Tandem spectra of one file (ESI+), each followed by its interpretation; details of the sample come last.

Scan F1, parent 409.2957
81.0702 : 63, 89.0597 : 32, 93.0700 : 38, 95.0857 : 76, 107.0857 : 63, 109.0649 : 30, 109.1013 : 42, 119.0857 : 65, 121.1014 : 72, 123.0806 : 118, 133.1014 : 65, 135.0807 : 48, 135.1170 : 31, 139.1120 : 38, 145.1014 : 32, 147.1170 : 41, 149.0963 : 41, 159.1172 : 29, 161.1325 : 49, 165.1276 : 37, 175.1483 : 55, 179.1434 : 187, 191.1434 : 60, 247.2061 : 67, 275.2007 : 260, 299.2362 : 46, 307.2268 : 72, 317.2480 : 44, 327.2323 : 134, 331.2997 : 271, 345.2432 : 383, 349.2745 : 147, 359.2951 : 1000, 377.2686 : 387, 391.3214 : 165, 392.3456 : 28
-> Ion C24H41O5+, likely [M+H]+ of C24H40O5; structure open. (p = 0.90). Observed at 660 s.
Peak assignments: 81.0702 C6H9+ | 95.0857 C7H11+ | 107.0857 C8H11+ | 109.1013 C8H13+ | 119.0857 C9H11+ | 121.1014 C9H13+ | 123.0806 C8H11O+ | 133.1014 C10H13+ | 135.0807 C9H11O+ | 147.1170 C11H15+ | 149.0963 C10H13O+ | 161.1325 C12H17+ | 175.1483 C13H19+ | 179.1434 C12H19O+ | 191.1434 C13H19O+ | 247.2061 C17H27O+ (C7H14O4 lost) | 275.2007 C18H27O2+ (C6H14O3 lost) | 307.2268 C19H31O3+ (C5H10O2 lost) | 317.2480 C21H33O2+ (C3H8O3 lost) | 327.2323 C22H31O2+ (C2H10O3 lost) | 331.2997 C23H39O+ (CH2O4 lost) | 345.2432 C22H33O3+ (C2H8O2 lost) | 349.2745 C22H37O3+ (C2H4O2 lost) | 377.2686 C23H37O4+ (CH4O lost)

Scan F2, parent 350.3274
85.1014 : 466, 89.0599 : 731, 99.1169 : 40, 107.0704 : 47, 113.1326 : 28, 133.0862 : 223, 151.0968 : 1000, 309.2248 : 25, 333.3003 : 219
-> [M+NH4]+ of C19H40O4; a weak lead is 2-[2-(2-tridecoxyethoxy)ethoxy]ethanol, CCCCCCCCCCCCCOCCOCCOCCO or something close to it. (p = 0.57). Observed at 653 s.
Ranked candidates for C19H40O4 [M+NH4]+: 2-[2-(2-tridecoxyethoxy)ethoxy]ethanol, CCCCCCCCCCCCCOCCOCCOCCO 0.57 | none of these 0.43
Peak assignments: 85.1014 C6H13+ | 99.1169 C7H15+ | 107.0704 C4H11O3+ | 151.0968 C6H15O4+ (C13H29N lost) | 333.3003 C19H41O4+ (NH3 lost)

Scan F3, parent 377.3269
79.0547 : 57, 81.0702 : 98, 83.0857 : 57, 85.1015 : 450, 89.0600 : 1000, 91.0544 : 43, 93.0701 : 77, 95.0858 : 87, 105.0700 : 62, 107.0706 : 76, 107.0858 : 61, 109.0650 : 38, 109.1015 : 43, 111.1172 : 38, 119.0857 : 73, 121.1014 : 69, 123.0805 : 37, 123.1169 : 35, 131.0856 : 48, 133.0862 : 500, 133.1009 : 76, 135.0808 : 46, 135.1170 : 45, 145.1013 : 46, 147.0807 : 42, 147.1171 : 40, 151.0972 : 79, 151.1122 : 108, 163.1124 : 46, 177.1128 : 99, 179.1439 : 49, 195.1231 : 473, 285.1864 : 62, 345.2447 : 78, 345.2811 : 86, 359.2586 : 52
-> [M+H]+ of C21H44O5; a weak lead is 2-[2-[2-(2-tridecoxyethoxy)ethoxy]ethoxy]ethanol, CCCCCCCCCCCCCOCCOCCOCCOCCO or something close to it. Class: Organooxygen compounds. (p = 0.59). Observed at 653 s.
Ranked candidates for C21H44O5 [M+H]+: 2-[2-[2-(2-tridecoxyethoxy)ethoxy]ethoxy]ethanol, CCCCCCCCCCCCCOCCOCCOCCOCCO 0.59 | none of these 0.41
Peak assignments: 79.0547 C6H7+ | 81.0702 C6H9+ | 83.0857 C6H11+ | 85.1015 C6H13+ | 91.0544 C7H7+ | 93.0701 C7H9+ | 95.0858 C7H11+ | 105.0700 C8H9+ | 107.0706 C4H11O3+ | 107.0858 C8H11+ | 109.1015 C8H13+ | 119.0857 C9H11+ | 121.1014 C9H13+ | 131.0856 C10H11+ | 133.1009 C10H13+ | 135.0808 C9H11O+ | 135.1170 C10H15+ | 145.1013 C11H13+ | 151.0972 C6H15O4+ | 151.1122 C10H15O+ | 163.1124 C11H15O+ | 179.1439 C12H19O+ (C9H26O4 lost) | 195.1231 C8H19O5+ (C13H26 lost)

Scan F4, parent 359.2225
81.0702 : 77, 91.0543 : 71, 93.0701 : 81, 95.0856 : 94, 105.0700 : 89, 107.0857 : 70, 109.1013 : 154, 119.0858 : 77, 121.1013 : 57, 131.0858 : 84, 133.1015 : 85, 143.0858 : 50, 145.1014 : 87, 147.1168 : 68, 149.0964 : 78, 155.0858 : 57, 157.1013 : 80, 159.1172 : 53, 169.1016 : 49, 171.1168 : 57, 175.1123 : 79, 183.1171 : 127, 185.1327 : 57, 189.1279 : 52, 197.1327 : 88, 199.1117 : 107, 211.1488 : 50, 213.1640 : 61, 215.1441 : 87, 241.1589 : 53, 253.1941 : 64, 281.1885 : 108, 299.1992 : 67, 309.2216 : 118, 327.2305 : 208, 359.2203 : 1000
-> Composition C22H31O4+; not identified further. (p = 1.00). Observed at 657 s.
Peak assignments: 81.0702 C6H9+ | 91.0543 C7H7+ | 93.0701 C7H9+ | 95.0856 C7H11+ | 105.0700 C8H9+ | 107.0857 C8H11+ | 109.1013 C8H13+ | 119.0858 C9H11+ | 121.1013 C9H13+ | 131.0858 C10H11+ | 133.1015 C10H13+ | 143.0858 C11H11+ | 145.1014 C11H13+ | 147.1168 C11H15+ | 149.0964 C10H13O+ | 155.0858 C12H11+ | 157.1013 C12H13+ | 159.1172 C12H15+ | 169.1016 C13H13+ (C9H18O4 lost) | 171.1168 C13H15+ (C9H16O4 lost) | 175.1123 C12H15O+ (C10H16O3 lost) | 183.1171 C14H15+ (C8H16O4 lost) | 185.1327 C14H17+ (C8H14O4 lost) | 189.1279 C13H17O+ (C9H14O3 lost) | 197.1327 C15H17+ (C7H14O4 lost) | 199.1117 C14H15O+ (C8H16O3 lost) | 211.1488 C16H19+ (C6H12O4 lost) | 213.1640 C16H21+ (C6H10O4 lost) | 215.1441 C15H19O+ (C7H12O3 lost) | 241.1589 C17H21O+ (C5H10O3 lost) | 359.2203 precursor

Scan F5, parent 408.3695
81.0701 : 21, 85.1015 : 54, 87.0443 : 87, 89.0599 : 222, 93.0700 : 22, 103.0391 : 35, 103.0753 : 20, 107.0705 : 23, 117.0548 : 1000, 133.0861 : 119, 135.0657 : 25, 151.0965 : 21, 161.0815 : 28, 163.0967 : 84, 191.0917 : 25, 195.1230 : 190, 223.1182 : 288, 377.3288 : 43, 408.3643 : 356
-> Ion C22H50NO5+, likely [M+NH4]+ of C22H46O5; structure open. Class: Organooxygen compounds. This scan alone may not settle the call. (p = 0.78). Observed at 666 s.
Ranked candidates for C22H46O5 [M+NH4]+: 2-[2-[2-(2-tetradecoxyethoxy)ethoxy]ethoxy]ethanol, CCCCCCCCCCCCCCOCCOCCOCCOCCO 0.24 | none of these 0.76
Peak assignments: 85.1015 C6H13+ | 87.0443 C4H7O2+ | 117.0548 C5H9O3+ | 163.0967 C7H15O4+ | 195.1230 C8H19O5+ | 408.3643 precursor

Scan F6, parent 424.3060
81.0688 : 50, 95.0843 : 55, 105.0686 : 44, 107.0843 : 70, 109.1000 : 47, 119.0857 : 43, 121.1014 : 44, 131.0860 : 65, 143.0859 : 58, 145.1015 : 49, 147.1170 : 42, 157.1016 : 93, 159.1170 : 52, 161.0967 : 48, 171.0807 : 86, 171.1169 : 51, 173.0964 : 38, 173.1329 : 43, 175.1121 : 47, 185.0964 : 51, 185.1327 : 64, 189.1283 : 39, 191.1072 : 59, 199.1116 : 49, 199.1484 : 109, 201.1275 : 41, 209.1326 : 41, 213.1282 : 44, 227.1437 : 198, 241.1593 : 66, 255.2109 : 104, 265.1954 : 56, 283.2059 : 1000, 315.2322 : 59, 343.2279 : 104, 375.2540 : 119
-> Ion C24H42NO5+, likely [M+NH4]+ of C24H38O5; structure open. Much of the strong signal is not assigned to this ion. Observed at 663 s.

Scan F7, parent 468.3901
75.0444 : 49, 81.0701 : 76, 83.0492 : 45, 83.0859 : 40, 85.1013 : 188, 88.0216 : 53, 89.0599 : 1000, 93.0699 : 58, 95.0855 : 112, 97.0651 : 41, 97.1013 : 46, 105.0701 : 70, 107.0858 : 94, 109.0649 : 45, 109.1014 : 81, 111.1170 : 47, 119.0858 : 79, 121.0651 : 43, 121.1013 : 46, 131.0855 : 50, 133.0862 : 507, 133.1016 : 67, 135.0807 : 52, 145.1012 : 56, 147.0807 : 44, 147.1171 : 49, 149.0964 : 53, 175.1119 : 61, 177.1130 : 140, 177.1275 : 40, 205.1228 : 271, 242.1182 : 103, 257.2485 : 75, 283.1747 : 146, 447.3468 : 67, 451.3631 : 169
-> Best ion formula, uncertain: C24H54NO7+. (p = 0.59). Observed at 655 s.
Ranked candidates for C24H50O7 [M+NH4]+: Hexaethylene glycol monododecyl ether, CCCCCCCCCCCCOCCOCCOCCOCCOCCOCCO 0.15 | none of these 0.85
Peak assignments: 75.0444 C3H7O2+ | 81.0701 C6H9+ | 83.0492 C5H7O+ | 83.0859 C6H11+ | 85.1013 C6H13+ | 93.0699 C7H9+ | 95.0855 C7H11+ | 97.0651 C6H9O+ | 97.1013 C7H13+ | 105.0701 C8H9+ | 107.0858 C8H11+ | 109.0649 C7H9O+ | 109.1014 C8H13+ | 111.1170 C8H15+ | 119.0858 C9H11+ | 121.0651 C8H9O+ | 121.1013 C9H13+ | 131.0855 C10H11+ | 133.1016 C10H13+ | 135.0807 C9H11O+ | 145.1012 C11H13+ | 147.0807 C10H11O+ | 147.1171 C11H15+ | 149.0964 C10H13O+ | 175.1119 C12H15O+ | 177.1275 C12H17O+ | 205.1228 C13H17O2+ | 257.2485 C16H33O2+ | 283.1747 C12H27O7+ (C12H27N lost) | 451.3631 C24H51O7+ (NH3 lost)

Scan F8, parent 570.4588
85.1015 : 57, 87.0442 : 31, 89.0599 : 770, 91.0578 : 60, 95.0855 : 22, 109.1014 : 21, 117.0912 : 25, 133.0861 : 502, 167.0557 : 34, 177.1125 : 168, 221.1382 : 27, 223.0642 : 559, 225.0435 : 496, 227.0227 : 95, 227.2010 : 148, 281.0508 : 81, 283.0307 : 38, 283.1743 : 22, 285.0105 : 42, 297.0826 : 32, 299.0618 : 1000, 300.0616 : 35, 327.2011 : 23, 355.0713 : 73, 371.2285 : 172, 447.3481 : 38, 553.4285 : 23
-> Likely siloxane background ion. (p = 0.95). Observed at 660 s.

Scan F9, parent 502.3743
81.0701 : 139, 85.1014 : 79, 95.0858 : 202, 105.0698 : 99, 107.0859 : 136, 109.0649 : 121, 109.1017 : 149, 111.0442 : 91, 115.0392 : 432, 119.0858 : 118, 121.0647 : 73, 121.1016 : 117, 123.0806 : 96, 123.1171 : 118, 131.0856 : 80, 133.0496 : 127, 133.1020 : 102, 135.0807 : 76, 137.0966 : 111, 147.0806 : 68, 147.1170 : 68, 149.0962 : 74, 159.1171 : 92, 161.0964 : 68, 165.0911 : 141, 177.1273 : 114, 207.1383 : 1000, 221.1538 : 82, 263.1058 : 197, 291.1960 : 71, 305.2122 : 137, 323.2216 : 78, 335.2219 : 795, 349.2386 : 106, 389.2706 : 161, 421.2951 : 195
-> Ion C27H52NO7+, likely [M+NH4]+ of C27H48O7; structure open. This scan alone may not settle the call. (p = 0.78). Observed at 662 s.
Peak assignments: 81.0701 C6H9+ | 85.1014 C6H13+ | 95.0858 C7H11+ | 105.0698 C8H9+ | 107.0859 C8H11+ | 109.0649 C7H9O+ | 109.1017 C8H13+ | 111.0442 C6H7O2+ | 115.0392 C5H7O3+ | 119.0858 C9H11+ | 121.0647 C8H9O+ | 121.1016 C9H13+ | 123.0806 C8H11O+ | 123.1171 C9H15+ | 131.0856 C10H11+ | 133.0496 C5H9O4+ | 133.1020 C10H13+ | 135.0807 C9H11O+ | 137.0966 C9H13O+ | 147.0806 C10H11O+ | 147.1170 C11H15+ | 149.0962 C10H13O+ | 159.1171 C12H15+ | 161.0964 C11H13O+ | 165.0911 C10H13O2+ | 177.1273 C12H17O+ | 207.1383 C13H19O2+ | 221.1538 C14H21O2+ | 389.2706 C24H37O4+ (C3H15NO3 lost) | 421.2951 C25H41O5+ (C2H11NO2 lost)

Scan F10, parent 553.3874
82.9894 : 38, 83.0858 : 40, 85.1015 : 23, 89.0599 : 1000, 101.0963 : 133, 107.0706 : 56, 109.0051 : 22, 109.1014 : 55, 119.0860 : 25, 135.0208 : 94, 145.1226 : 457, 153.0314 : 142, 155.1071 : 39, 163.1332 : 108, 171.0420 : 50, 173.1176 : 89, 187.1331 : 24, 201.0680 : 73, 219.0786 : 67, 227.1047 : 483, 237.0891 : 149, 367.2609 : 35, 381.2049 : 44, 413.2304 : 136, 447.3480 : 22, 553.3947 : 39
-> Low-mass fragments fit 173.1176 C9H17O3+, 163.1332 C8H19O3+, 145.1226 C8H17O2+, 109.1014 C8H13+, 107.0706 C4H11O3+, 101.0963 C6H13O+, 89.0599 C4H9O2+. Commonly read as 89.0599 (polyethylene glycol unit), though other structures fit. Formula candidates: C28H58O8P+, score 0.35; C33H54NaO5+, score 0.08. Observed at 664 s.

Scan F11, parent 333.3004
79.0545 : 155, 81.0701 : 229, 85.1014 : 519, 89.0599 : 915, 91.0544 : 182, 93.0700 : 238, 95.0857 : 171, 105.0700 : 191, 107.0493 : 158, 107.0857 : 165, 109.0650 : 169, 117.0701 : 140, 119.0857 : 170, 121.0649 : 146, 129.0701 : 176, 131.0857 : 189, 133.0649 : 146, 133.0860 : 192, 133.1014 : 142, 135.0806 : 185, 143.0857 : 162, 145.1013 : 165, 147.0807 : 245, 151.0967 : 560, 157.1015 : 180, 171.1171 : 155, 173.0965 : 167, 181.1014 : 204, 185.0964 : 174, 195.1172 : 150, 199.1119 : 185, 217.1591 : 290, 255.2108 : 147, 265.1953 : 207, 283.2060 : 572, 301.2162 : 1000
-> Composition C19H41O4+; not identified further. Observed at 653 s.

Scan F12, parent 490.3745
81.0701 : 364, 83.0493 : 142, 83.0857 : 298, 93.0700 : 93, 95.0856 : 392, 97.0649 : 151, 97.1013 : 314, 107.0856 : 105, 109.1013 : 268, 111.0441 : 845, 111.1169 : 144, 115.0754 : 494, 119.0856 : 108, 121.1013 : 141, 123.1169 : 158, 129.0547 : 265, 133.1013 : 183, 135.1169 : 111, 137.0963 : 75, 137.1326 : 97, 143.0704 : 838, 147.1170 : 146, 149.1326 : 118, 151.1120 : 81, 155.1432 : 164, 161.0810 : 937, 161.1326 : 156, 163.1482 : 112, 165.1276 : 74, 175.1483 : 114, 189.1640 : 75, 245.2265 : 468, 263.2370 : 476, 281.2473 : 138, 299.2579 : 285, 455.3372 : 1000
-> [M+NH4]+ of C26H48O7; a weak lead is CCCCCCCCC(O)C(CCCCCCCC(=O)OCC)OC(=O)CCCCC(=O)O or something close to it. (p = 0.50). Observed at 661 s.
Peak assignments: 81.0701 C6H9+ | 83.0493 C5H7O+ | 83.0857 C6H11+ | 93.0700 C7H9+ | 95.0856 C7H11+ | 97.0649 C6H9O+ | 97.1013 C7H13+ | 107.0856 C8H11+ | 109.1013 C8H13+ | 111.0441 C6H7O2+ | 111.1169 C8H15+ | 115.0754 C6H11O2+ | 119.0856 C9H11+ | 121.1013 C9H13+ | 123.1169 C9H15+ | 129.0547 C6H9O3+ | 133.1013 C10H13+ | 135.1169 C10H15+ | 137.0963 C9H13O+ | 137.1326 C10H17+ | 143.0704 C7H11O3+ | 147.1170 C11H15+ | 149.1326 C11H17+ | 151.1120 C10H15O+ | 155.1432 C10H19O+ | 161.0810 C7H13O4+ | 161.1326 C12H17+ | 163.1482 C12H19+ | 165.1276 C11H17O+ | 175.1483 C13H19+ | 189.1640 C14H21+ | 245.2265 C18H29+ | 263.2370 C18H31O+ | 281.2473 C18H33O2+ | 299.2579 C18H35O3+ (C8H17NO4 lost) | 455.3372 C26H47O6+ (H2O + NH3 lost)

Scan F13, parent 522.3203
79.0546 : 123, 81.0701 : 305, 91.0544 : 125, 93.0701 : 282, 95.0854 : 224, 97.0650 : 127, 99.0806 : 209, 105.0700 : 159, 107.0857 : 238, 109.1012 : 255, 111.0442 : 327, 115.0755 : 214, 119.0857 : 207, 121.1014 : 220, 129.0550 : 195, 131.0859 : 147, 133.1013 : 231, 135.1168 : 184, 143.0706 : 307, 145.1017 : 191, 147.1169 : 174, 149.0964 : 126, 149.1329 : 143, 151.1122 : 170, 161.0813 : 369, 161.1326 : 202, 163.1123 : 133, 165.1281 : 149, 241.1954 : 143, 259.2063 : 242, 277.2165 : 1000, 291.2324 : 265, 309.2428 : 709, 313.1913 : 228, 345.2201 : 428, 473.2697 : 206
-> Low-mass fragments fit 165.1281 C11H17O+, 163.1123 C11H15O+, 161.1326 C12H17+, 161.0813 C7H13O4+, 151.1122 C10H15O+, 149.1329 C11H17+, 149.0964 C10H13O+, 147.1169 C11H15+, 145.1017 C11H13+, 143.0706 C7H11O3+, 135.1168 C10H15+, 133.1013 C10H13+, 131.0859 C10H11+, 129.0550 C6H9O3+, 121.1014 C9H13+, 119.0857 C9H11+, 115.0755 C6H11O2+, 111.0442 C6H7O2+, 109.1012 C8H13+, 107.0857 C8H11+, 105.0700 C8H9+, 99.0806 C6H11O+, 97.0650 C6H9O+, 95.0854 C7H11+, 93.0701 C7H9+, 91.0544 C7H7+, 81.0701 C6H9+, 79.0546 C6H7+. Observed at 665 s.

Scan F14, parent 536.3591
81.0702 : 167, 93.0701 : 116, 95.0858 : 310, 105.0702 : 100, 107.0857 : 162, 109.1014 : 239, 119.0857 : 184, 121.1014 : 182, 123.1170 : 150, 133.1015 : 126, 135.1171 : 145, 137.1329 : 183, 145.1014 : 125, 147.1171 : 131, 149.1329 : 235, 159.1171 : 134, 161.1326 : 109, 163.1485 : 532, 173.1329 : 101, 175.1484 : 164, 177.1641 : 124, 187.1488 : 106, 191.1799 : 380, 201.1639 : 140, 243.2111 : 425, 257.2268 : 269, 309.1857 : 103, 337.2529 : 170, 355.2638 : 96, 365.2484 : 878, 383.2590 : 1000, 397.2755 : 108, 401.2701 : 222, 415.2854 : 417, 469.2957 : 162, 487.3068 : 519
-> Ion C30H50NO7+, likely [M+NH4]+ of C30H46O7; structure open. This scan alone may not settle the call. (p = 0.78). Observed at 663 s.
Peak assignments: 81.0702 C6H9+ | 93.0701 C7H9+ | 95.0858 C7H11+ | 105.0702 C8H9+ | 107.0857 C8H11+ | 109.1014 C8H13+ | 119.0857 C9H11+ | 121.1014 C9H13+ | 123.1170 C9H15+ | 133.1015 C10H13+ | 135.1171 C10H15+ | 137.1329 C10H17+ | 145.1014 C11H13+ | 147.1171 C11H15+ | 149.1329 C11H17+ | 159.1171 C12H15+ | 161.1326 C12H17+ | 163.1485 C12H19+ | 173.1329 C13H17+ | 175.1484 C13H19+ | 177.1641 C13H21+ | 187.1488 C14H19+ | 191.1799 C14H23+ | 201.1639 C15H21+ | 243.2111 C18H27+ | 257.2268 C19H29+ | 355.2638 C24H35O2+ (C6H15NO5 lost) | 401.2701 C25H37O4+ (C5H13NO3 lost) | 415.2854 C26H39O4+ (C4H11NO3 lost) | 469.2957 C29H41O5+ (CH9NO2 lost) | 487.3068 C29H43O6+ (CH7NO lost)

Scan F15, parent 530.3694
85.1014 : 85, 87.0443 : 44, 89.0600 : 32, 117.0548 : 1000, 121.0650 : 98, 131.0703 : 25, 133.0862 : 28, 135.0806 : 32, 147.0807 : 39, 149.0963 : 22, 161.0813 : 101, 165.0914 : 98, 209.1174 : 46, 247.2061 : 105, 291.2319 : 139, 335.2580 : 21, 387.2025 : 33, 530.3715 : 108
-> [M+NH4]+ of C28H48O8; a weak lead is CCCCCCCCCc1ccc(OCCOCCOCCOCCOCCOCC(=O)OC)cc1 or something close to it. (p = 0.52). Observed at 656 s.
Ranked candidates for C28H48O8 [M+NH4]+: CCCCCCCCCc1ccc(OCCOCCOCCOCCOCCOCC(=O)OC)cc1 0.27 | CCCCCCC(C)(C)c1ccc(OCCOCCOCCOCCOCCOCC(=O)OC)cc1 (in silico) 0.09 | none of these 0.64
Peak assignments: 85.1014 C6H13+ | 87.0443 C4H7O2+ | 117.0548 C5H9O3+ | 121.0650 C8H9O+ | 161.0813 C7H13O4+ | 165.0914 C10H13O2+ | 209.1174 C12H17O3+ | 247.2061 C17H27O+ | 291.2319 C19H31O2+ | 530.3715 precursor

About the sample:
Source given for the study: environmental samples
MS platform: Q Exactive
Preparation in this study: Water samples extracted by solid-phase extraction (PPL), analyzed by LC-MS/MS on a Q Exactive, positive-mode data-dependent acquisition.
Setting: coral reef, Moorea
Material: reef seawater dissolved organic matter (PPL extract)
Extract: solid-phase extraction (PPL)
Data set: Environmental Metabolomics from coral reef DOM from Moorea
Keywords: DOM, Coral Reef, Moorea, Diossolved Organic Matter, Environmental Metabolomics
